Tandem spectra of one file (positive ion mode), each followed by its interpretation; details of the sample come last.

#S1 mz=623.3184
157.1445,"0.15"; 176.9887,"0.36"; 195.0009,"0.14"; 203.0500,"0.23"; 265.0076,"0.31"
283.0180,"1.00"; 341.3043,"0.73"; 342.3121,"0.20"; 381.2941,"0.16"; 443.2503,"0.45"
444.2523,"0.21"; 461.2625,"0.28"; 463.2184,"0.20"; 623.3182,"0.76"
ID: Likely the lipid LPI 18:0 (C27H53O12P, [M+Na]+). Estimated probability 0.75. RT 427 s.

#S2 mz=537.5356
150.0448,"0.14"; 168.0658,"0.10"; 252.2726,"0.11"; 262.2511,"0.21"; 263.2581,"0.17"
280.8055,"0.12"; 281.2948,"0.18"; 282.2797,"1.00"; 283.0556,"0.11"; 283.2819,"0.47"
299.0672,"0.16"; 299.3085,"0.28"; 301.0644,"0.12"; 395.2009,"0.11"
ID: Best ion formula, uncertain: C34H69N2O2+. RT 689 s.

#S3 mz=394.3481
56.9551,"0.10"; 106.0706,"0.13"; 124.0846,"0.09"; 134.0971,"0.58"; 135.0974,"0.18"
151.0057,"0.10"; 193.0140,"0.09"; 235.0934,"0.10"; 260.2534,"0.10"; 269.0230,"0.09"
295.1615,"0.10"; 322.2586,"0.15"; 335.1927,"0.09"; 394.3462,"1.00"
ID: [M+H]+ of C28H43N; best candidate, uncertain: DODPA, CC(C)(C)CC(C)(C)c1ccc(Nc2ccc(C(C)(C)CC(C)(C)C)cc2)cc1. RT 636 s.

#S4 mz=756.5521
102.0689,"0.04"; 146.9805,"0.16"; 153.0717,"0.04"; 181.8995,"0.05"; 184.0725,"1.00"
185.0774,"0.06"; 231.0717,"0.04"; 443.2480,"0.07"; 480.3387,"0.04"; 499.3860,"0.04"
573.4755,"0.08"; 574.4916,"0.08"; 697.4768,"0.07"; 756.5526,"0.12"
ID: Likely formula C42H78NO8P ([M+H]+, ion C42H79NO8P+). Likely class: Glycerophospholipids. Estimated probability 0.81. RT 417 s.

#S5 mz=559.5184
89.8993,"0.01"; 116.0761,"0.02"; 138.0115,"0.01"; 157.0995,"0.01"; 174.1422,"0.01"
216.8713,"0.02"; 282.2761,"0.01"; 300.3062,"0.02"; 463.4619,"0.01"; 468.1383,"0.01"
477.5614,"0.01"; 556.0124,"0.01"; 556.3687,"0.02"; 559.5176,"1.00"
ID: The ion is C34H68N2NaO2+. Another ion of the same compound would help confirm this. RT 640 s.

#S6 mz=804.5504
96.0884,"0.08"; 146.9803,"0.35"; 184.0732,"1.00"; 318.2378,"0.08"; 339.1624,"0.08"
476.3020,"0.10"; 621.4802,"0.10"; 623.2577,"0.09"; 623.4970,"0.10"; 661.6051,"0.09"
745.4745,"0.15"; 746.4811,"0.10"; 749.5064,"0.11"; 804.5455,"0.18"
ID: Likely the lipid PC 38:7 (C46H78NO8P, [M+H]+). Estimated probability 0.84. RT 505 s.

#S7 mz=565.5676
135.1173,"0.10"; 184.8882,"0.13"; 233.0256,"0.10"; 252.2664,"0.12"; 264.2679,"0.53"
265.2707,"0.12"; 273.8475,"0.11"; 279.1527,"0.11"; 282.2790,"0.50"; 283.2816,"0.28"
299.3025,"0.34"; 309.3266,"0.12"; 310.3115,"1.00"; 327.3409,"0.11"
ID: Best ion formula, uncertain: C36H73N2O2+. Estimated probability 0.58. RT 668 s.
Chance of each structure for C36H72N2O2 [M+H]+: 0.37 N-[2-(hexadecanoylamino)ethyl]octadecanamide, CCCCCCCCCCCCCCCCCC(=O)NCCNC(=O)CCCCCCCCCCCCCCC; 0.03 N-[4-(hexadecanoylamino)butyl]hexadecanamide, CCCCCCCCCCCCCCCC(=O)NCCCCNC(=O)CCCCCCCCCCCCCCC; 0.60 not listed

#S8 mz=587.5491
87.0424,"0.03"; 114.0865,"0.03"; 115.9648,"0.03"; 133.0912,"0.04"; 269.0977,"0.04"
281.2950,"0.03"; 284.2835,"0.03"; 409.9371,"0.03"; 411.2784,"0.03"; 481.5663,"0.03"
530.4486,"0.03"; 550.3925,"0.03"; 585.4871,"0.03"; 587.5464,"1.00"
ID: The ion is C36H72N2NaO2+. Another ion of the same compound would help confirm this. RT 633 s.

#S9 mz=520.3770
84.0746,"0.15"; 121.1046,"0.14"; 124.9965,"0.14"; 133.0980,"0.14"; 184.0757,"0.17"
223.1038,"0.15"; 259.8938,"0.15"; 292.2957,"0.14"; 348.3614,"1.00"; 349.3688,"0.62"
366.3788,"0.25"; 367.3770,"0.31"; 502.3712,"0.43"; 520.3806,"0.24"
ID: Best ion formula, uncertain: C27H55NO6P+. RT 504 s.

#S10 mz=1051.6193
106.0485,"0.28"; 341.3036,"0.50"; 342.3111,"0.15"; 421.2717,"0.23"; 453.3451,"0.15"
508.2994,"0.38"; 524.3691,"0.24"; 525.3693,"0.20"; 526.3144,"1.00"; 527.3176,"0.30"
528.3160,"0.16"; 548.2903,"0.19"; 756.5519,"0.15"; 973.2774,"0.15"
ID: Best ion formula, uncertain: C48H97N2O18P2+. Another ion of the same compound would help confirm this. RT 435 s.

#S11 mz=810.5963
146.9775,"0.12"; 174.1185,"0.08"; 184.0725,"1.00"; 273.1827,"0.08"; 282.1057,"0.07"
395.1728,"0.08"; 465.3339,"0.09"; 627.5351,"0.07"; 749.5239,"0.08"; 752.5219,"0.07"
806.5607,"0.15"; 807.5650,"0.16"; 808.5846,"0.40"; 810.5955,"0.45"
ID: Likely the lipid PC 38:4 (C46H84NO8P, [M+H]+). Estimated probability 0.75. RT 615 s.

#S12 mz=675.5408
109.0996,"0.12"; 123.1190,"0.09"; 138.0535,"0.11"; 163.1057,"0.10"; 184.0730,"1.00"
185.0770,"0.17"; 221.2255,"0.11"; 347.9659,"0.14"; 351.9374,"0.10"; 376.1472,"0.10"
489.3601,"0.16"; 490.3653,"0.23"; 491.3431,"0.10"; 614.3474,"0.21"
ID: Likely formula C37H75N2O6P ([M+H]+, ion C37H76N2O6P+). Estimated probability 0.75. RT 467 s.

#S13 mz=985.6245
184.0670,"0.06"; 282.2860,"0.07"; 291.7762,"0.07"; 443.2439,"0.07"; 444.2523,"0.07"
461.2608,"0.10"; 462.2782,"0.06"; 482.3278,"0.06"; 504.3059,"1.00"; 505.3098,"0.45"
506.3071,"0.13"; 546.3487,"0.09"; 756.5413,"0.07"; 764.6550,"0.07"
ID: A weak lead: LPE 18:0, C23H48NO7P, [2M+Na]+. Another ion of the same compound would help confirm this. Estimated probability 0.56. RT 442 s.

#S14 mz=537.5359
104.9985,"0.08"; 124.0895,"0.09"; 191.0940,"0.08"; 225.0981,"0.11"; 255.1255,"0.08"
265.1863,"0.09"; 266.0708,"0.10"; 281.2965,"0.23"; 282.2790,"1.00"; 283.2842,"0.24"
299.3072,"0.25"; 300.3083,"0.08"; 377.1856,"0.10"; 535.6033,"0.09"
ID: Best ion formula, uncertain: C34H69N2O2+. Estimated probability 0.58. RT 667 s.
Chance of each structure for C34H68N2O2 [M+H]+: 0.37 N-[2-(hexadecanoylamino)ethyl]hexadecanamide, CCCCCCCCCCCCCCCC(=O)NCCNC(=O)CCCCCCCCCCCCCCC; 0.63 not listed

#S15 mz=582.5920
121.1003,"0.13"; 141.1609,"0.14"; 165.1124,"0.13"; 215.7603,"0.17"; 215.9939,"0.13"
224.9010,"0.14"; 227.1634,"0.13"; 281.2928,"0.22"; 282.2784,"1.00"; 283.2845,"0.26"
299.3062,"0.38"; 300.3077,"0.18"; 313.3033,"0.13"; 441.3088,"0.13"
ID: Best ion formula, uncertain: C36H76N3O2+. Another ion of the same compound would help confirm this. RT 640 s.

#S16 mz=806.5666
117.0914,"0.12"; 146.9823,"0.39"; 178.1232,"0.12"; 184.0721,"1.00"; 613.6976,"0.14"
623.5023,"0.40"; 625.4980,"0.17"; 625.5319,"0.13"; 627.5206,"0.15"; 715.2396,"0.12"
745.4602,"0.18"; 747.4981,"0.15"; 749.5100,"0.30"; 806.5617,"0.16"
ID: Best ion formula, uncertain: C46H81NO8P+. Estimated probability 0.67. RT 671 s.

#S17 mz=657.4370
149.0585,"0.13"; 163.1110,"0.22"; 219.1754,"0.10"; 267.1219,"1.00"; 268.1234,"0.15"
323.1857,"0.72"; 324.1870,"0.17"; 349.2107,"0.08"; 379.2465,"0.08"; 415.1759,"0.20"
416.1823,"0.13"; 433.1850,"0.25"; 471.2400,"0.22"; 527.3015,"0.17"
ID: Likely formula C39H60O8 ([M+H]+, ion C39H61O8+). Estimated probability 0.75. RT 510 s.
Chance of each structure for C39H60O8 [M+H]+: 0.39 CC(C)(C)c1cc(CCC(=O)OCC(CO)(CO)COC(=O)CCc2cc(C(C)(C)C)c(O)c(C(C)(C)C)c2)cc(C(C)(C)C)c1O; 0.06 CC(C)(C)c1cc(CCC(=O)OCC(C)(COC(=O)CCc2cc(C(C)(C)C)c(O)c(C(C)(C)C)c2)C(O)O)cc(C(C)(C)C)c1O; 0.55 not listed

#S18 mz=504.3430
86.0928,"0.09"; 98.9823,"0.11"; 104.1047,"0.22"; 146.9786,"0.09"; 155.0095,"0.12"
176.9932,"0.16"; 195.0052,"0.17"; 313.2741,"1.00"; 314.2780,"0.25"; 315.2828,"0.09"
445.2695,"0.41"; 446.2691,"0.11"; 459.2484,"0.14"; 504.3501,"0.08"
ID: A weak lead: LPC O-16:0, C24H52NO6P, [M+Na]+. This scan alone may not settle the call. Estimated probability 0.53. RT 413 s.

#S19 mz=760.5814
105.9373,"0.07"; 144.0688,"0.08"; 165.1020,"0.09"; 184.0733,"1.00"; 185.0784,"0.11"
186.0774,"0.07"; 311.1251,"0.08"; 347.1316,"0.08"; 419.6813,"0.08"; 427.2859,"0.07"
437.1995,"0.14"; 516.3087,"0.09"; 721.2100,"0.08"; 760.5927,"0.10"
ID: Likely the lipid PC 34:1 (C42H82NO8P, [M+H]+). Estimated probability 0.75. RT 380 s.

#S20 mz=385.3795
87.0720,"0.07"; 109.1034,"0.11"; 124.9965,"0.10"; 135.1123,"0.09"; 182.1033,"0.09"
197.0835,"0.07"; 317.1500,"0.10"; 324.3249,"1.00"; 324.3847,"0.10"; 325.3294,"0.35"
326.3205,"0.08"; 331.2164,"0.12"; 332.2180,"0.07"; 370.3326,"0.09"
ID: The ion is C23H49N2O2+. This scan alone may not settle the call. Estimated probability 0.91. RT 458 s.

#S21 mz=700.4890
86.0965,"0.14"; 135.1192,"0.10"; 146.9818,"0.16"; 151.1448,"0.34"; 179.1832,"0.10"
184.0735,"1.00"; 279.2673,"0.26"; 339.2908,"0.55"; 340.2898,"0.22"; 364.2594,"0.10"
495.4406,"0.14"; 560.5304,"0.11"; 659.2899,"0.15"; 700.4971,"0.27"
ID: A weak lead: PC 30:3, C38H70NO8P, [M+H]+. Estimated probability 0.55. RT 529 s.

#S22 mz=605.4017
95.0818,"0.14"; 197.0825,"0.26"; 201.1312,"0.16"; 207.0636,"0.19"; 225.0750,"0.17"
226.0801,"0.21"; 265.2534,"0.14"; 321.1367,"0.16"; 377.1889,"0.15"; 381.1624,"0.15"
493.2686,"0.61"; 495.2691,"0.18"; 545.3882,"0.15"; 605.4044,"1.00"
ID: Best ion formula, uncertain: C33H58NaO8+. Another ion of the same compound would help confirm this. RT 615 s.

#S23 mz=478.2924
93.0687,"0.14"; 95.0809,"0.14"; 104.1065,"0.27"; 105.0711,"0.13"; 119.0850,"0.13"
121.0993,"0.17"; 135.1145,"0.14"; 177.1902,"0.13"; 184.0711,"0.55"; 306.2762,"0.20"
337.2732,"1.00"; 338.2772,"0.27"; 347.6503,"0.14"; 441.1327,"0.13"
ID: The ion is C23H45NO7P+. RT 389 s.

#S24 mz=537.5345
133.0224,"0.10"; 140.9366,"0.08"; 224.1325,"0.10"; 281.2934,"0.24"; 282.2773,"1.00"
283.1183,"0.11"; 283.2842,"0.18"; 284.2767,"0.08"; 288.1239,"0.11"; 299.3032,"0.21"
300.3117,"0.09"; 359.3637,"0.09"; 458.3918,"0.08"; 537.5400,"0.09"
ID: Best ion formula, uncertain: C34H69N2O2+. This scan alone may not settle the call. Estimated probability 0.80. RT 632 s.
Chance of each structure for C34H68N2O2 [M+H]+: 0.27 N-[2-(hexadecanoylamino)ethyl]hexadecanamide, CCCCCCCCCCCCCCCC(=O)NCCNC(=O)CCCCCCCCCCCCCCC; 0.03 2-hexyl-N-[2-(2-hexyldecanoylamino)ethyl]decanamide, CCCCCCCCC(CCCCCC)C(=O)NCCNC(=O)C(CCCCCC)CCCCCCCC; 0.70 not listed

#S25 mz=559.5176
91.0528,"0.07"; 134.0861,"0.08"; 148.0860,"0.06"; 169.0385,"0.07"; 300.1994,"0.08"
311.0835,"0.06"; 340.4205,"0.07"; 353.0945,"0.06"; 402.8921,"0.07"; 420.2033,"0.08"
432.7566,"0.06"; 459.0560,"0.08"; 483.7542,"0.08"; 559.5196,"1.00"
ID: The ion is C34H68N2NaO2+. Another ion of the same compound would help confirm this. RT 672 s.

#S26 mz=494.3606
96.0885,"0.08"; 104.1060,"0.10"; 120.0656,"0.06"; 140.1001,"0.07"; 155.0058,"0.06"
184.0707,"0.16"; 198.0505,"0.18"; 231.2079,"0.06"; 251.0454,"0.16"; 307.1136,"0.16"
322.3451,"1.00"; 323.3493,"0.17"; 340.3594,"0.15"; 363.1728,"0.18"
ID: The ion is C25H53NO6P+. RT 498 s.

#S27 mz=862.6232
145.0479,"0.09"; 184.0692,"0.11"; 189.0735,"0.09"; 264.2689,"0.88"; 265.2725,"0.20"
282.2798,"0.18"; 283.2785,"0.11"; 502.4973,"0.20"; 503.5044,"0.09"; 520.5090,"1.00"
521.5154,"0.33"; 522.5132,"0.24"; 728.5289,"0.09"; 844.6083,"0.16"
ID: A weak lead: Hex2Cer 34:1;O2, C46H87NO13, [M+H]+. Estimated probability 0.58. RT 624 s.

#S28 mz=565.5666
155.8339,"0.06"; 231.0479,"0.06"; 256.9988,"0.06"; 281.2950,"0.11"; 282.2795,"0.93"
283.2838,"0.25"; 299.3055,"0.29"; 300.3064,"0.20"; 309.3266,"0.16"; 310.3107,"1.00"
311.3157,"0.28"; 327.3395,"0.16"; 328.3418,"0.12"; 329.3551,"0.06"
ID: [M+H]+ of C36H72N2O2; probably N-[2-(hexadecanoylamino)ethyl]octadecanamide, CCCCCCCCCCCCCCCCCC(=O)NCCNC(=O)CCCCCCCCCCCCCCC or a near isomer. Estimated probability 0.70. RT 635 s.
Chance of each structure for C36H72N2O2 [M+H]+: 0.70 N-[2-(hexadecanoylamino)ethyl]octadecanamide, CCCCCCCCCCCCCCCCCC(=O)NCCNC(=O)CCCCCCCCCCCCCCC; 0.30 not listed

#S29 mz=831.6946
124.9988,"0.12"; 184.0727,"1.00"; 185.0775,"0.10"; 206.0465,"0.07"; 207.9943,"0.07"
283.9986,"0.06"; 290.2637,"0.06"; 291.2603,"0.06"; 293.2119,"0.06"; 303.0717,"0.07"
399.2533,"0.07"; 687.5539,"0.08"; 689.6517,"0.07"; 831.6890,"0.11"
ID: Likely formula C47H92NO7P ([M+NH4]+, ion C47H96N2O7P+). Estimated probability 0.75. RT 491 s.

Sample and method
Source: Homo sapiens
Mass spectrometer: maXis
This injection: clinical group: non-cystic fibrosis; time: day -66; method: maXis; material: sputum
Study: Rapid Response non-CF1
